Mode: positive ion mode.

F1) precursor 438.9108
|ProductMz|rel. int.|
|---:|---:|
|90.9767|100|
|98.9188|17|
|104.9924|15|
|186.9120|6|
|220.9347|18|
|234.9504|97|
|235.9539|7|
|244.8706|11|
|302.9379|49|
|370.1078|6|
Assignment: Likely inorganic or metal-containing ion. RT 97 s.

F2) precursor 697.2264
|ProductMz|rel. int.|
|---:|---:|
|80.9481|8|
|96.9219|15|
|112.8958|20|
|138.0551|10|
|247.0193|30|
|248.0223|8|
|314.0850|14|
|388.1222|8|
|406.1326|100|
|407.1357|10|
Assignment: C25H42N2NaO19+; most likely C25H42N2O19 as [M+Na]+. No structure assigned. Class: Organooxygen compounds. RT 104 s.
Candidates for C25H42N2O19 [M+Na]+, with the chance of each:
- CC(=O)NC(C=O)C(O)C(OC1OC(COC2(C(=O)O)CC(O)C(NC(C)=O)C(C(O)C(O)CO)O2)C(O)C(O)C1O)C(O)CO, p=0.05
- beta-Galp-(1->3)-[beta-Neup5Ac-(2->6)]-GalpNAc, CC(=O)NC1C(O)CC(OCC2OC(O)C(NC(C)=O)C(OC3OC(CO)C(O)C(O)C3O)C2O)(C(=O)O)OC1C(O)C(O)CO, p=0.05
- CC(=O)NC1C(O)CC(OCC2OC(OC3C(O)C(CO)OC(O)C3NC(C)=O)C(O)C(O)C2O)(C(=O)O)OC1C(O)C(O)CO, p=0.05
- CC(=O)NC1C(O)OC(COC2(C(=O)O)CC(O)C(NC(C)=O)C(C(O)C(O)CO)O2)C(OC2OC(CO)C(O)C(O)C2O)C1O, p=0.04
- 3'-SLN, CC(=O)NC1C(O)OC(CO)C(OC2OC(CO)C(O)C(OC3(C(=O)O)CC(O)C(NC(C)=O)C(C(O)C(O)CO)O3)C2O)C1O, p=0.03
- something else, p=0.78
Peak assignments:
- 138.0551 C7H8NO2+

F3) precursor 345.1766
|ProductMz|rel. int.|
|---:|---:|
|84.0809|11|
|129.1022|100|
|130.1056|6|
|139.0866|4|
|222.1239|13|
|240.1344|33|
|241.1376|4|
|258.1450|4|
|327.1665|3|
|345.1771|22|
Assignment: C14H25N4O6+; most likely C14H24N4O6 as [M+H]+. No structure assigned. Class: Polypeptides. RT 108 s.
Candidates, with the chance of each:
- NCCCCC(NC(=O)C1CCC(=O)N1)C(=O)NC(CO)C(=O)O as [M+H]+, p=0.45
- Glu-Lys-Ser, NCCCCC(NC(=O)C(N)CCC(=O)O)C(=O)NC(CO)C(=O)O as [M+H-H2O]+, p=0.24
- something else, p=0.31
Peak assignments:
- 345.1771 C14H25N4O6+ precursor
- 258.1450 C11H20N3O4+
- 240.1344 C11H18N3O3+
- 222.1239 C11H16N3O2+
- 129.1022 C6H13N2O+
- 84.0809 C5H10N+

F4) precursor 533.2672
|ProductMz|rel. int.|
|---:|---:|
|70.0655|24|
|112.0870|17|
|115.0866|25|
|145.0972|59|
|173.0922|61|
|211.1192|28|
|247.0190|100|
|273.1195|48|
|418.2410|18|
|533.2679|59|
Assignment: Fragments with one fitting formula: 115.0866 C5H11N2O+, 70.0655 C4H8N+. RT 109 s.

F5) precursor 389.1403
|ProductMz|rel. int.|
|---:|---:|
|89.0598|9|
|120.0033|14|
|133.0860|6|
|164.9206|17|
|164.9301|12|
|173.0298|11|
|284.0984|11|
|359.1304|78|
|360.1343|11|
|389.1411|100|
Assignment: Precursor loses CH2O to 359.1304. Fragments with one fitting formula: 89.0598 C4H9O2+. RT 111 s.

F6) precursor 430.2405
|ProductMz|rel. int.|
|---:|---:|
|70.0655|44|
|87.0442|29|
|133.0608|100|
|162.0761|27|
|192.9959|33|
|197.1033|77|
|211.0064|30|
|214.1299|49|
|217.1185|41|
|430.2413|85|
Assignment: Fragments with one fitting formula: 87.0442 C4H7O2+, 70.0655 C4H8N+. RT 118 s.

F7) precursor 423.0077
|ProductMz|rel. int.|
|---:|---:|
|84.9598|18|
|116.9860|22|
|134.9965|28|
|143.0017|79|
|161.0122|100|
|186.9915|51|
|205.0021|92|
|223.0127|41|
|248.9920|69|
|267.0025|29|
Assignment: Likely metal adduct ion. RT 125 s.

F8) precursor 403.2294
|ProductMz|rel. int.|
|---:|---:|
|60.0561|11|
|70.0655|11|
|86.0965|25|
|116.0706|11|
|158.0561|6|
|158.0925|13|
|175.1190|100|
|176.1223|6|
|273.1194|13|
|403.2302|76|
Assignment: [M+H]+ of C16H30N6O6; a weak lead is Asp-Ile-Arg, CCC(C)C(NC(=O)C(N)CC(=O)O)C(=O)NC(CCCN=C(N)N)C(=O)O or something close to it. Class: Polypeptides. RT 127 s.
Peak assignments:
- 403.2302 C16H31N6O6+ precursor
- 273.1194 C10H17N4O5+
- 175.1190 C6H15N4O2+
- 158.0925 C6H12N3O2+
- 158.0561 C5H8N3O3+
- 116.0706 C5H10NO2+
- 86.0965 C5H12N+
- 70.0655 C4H8N+

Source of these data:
Source: Viperidae (Kaznakovi's viper)
MS platform: Q Exactive
Treatment: native buffer without zinc
Material: venom
Study: Testing native proteomics and metal binding on venom
Keywords: Kaznakovi's viper, venom
Repository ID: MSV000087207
